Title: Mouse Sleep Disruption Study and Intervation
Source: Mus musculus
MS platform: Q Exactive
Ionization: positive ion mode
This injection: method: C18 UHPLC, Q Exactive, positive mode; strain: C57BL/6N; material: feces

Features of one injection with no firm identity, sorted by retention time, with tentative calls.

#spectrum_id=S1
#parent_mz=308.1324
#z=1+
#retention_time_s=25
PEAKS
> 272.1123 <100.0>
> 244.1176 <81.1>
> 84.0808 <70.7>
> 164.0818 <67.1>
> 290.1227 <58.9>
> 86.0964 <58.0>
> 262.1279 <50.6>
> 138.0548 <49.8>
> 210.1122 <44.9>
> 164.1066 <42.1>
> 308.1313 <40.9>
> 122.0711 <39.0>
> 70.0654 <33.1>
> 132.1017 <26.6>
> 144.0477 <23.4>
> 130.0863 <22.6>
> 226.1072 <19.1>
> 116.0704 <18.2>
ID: Tentative composition C12H22NO8+. This scan alone may not settle the call. Estimated probability 0.70.
Fragment ions: 70.0654 C4H8N+; 84.0808 C5H10N+; 86.0964 C5H12N+; 116.0704 C5H10NO2+; 130.0863 C6H12NO2+; 132.1017 C6H14NO2+; 138.0548 C7H8NO2+; 164.1066 C10H14NO+; 210.1122 C11H16NO3+ loss of CH6O5; 226.1072 C11H16NO4+ loss of CH6O4; 244.1176 C11H18NO5+ loss of CH2O2 + H2O; 262.1279 C11H20NO6+ loss of CH2O2; 272.1123 C12H18NO6+ loss of 2 H2O; 290.1227 C12H20NO7+ loss of H2O; 308.1313 precursor
Chance of each structure for C12H21NO8 [M+H]+: 0.30 COC1OC(CO)C(O)C(OC(C)C(=O)O)C1NC(C)=O; 0.70 something else

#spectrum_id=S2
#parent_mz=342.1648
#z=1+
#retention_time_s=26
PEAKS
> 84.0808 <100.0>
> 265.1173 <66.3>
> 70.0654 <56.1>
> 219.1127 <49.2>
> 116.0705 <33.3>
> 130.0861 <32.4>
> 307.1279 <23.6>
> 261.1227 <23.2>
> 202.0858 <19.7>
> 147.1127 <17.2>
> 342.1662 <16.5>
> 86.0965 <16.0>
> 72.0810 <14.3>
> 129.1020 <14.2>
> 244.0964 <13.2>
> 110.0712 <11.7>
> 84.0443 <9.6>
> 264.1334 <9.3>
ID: Reads as metal adduct ion. Estimated probability 0.58.

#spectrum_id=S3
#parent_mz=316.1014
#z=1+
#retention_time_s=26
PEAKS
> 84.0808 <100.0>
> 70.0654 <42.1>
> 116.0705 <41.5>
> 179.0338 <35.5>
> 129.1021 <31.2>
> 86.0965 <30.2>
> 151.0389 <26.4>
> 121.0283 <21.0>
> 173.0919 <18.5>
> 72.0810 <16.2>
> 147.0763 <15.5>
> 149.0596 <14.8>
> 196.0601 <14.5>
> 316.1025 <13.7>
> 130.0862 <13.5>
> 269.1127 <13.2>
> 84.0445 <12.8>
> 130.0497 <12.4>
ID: Tentative composition C12H15N5NaO4+. Another ion of the same compound would help confirm this. Estimated probability 0.57.
Fragment ions: 70.0654 C4H8N+; 72.0810 C4H10N+; 84.0445 C4H6NO+; 84.0808 C5H10N+; 86.0965 C5H12N+; 116.0705 C5H10NO2+; 121.0283 C7H5O2+; 129.1021 C6H13N2O+; 130.0497 C5H8NO3+; 130.0862 C6H12NO2+; 147.0763 C5H11N2O3+; 149.0596 C9H9O2+; 151.0389 C8H7O3+; 173.0919 C7H13N2O3+; 316.1025 precursor

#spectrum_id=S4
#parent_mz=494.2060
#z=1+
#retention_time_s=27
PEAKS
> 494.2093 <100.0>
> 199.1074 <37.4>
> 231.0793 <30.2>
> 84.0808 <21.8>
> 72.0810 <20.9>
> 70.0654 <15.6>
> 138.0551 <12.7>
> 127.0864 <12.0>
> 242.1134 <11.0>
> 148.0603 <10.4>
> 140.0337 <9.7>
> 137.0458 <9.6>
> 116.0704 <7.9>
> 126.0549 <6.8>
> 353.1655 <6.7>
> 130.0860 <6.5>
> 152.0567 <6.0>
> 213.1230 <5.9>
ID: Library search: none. No confident formula. Fragments with one fitting formula: 140.0337 C6H6NO3+, 116.0704 C5H10NO2+, 84.0808 C5H10N+, 72.0810 C4H10N+, 70.0654 C4H8N+.

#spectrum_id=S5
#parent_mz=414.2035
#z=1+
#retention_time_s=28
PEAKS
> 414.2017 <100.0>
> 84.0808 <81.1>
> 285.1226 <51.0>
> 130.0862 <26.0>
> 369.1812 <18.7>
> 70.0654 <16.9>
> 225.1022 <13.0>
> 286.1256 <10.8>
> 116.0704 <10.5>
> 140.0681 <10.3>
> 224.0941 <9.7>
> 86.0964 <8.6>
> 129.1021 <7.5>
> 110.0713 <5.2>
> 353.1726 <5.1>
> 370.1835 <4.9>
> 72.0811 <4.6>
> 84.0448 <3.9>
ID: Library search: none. No confident formula. Neutral losses: CH3NO to 369.1812. Fragments with one fitting formula: 116.0704 C5H10NO2+, 86.0964 C5H12N+, 84.0808 C5H10N+, 72.0811 C4H10N+, 70.0654 C4H8N+.

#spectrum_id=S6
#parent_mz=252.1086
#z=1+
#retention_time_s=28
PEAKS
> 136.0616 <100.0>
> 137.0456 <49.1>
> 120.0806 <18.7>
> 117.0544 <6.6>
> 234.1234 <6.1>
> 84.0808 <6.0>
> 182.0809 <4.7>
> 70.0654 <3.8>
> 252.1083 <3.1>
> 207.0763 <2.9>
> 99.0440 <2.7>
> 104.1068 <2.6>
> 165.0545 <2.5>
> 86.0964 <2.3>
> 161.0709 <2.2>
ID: [M+H]+ of C10H13N5O3; best candidate, uncertain: Deoxyadenosine, Nc1ncnc2c1ncn2C1CC(O)C(CO)O1. Estimated probability 0.57.
Fragment ions: 84.0808 C5H10N+; 117.0544 C5H9O3+; 120.0806 C8H10N+; 136.0616 C5H6N5+; 137.0456 C5H5N4O+; 252.1083 precursor
Chance of each structure for C10H13N5O3 [M+H]+: 0.57 Deoxyadenosine, Nc1ncnc2c1ncn2C1CC(O)C(CO)O1; 0.04 5'-deoxyadenosine, CC1OC(n2cnc3c(N)ncnc32)C(O)C1O; 0.04 cordycepin, Nc1ncnc2c1ncn2C1OC(CO)CC1O; 0.35 something else

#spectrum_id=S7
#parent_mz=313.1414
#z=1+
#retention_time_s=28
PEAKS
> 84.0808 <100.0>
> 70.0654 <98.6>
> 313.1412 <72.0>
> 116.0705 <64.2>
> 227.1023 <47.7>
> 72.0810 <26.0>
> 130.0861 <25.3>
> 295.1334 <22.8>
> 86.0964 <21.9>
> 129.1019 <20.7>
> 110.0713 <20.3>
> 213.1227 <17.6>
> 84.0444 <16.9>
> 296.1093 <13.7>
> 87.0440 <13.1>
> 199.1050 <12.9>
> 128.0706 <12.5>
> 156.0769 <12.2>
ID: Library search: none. No confident formula. Fragments with one fitting formula: 116.0705 C5H10NO2+, 87.0440 C4H7O2+, 86.0964 C5H12N+, 84.0808 C5H10N+, 84.0444 C4H6NO+, 72.0810 C4H10N+, 70.0654 C4H8N+.

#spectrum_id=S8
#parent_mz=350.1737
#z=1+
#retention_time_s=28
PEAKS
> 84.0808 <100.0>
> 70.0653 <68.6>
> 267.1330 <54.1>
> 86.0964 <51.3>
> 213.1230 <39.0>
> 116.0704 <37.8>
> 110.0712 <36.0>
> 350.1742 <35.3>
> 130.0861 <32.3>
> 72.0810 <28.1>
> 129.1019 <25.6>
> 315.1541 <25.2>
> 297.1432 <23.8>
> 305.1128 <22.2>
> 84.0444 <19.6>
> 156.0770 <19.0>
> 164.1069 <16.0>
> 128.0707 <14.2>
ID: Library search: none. Formula candidates: C14H28N3O5S+, score 0.08. Fragments with one fitting formula: 116.0704 C5H10NO2+, 86.0964 C5H12N+, 84.0808 C5H10N+, 84.0444 C4H6NO+, 72.0810 C4H10N+, 70.0653 C4H8N+.
